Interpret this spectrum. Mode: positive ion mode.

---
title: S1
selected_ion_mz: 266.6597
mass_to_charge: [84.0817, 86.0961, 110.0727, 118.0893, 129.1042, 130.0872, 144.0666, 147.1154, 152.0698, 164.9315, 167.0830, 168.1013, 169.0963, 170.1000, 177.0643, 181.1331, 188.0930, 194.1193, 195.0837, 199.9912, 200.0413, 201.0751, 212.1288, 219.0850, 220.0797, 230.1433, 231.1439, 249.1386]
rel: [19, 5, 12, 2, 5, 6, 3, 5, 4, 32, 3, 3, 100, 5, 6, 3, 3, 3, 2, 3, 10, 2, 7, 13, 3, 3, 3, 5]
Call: No confident formula. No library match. RT 12 s.

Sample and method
Species: Bacteroides thetaiotaomicron
Acquired on: impact HD
Medium: diluted BHI
Material: bacterial culture
Extract: methanol-water (1:1)
Strain: VPI-5482
Time: 48 h
Setting: anaerobic
Treatment: no compound mix (control)
Study: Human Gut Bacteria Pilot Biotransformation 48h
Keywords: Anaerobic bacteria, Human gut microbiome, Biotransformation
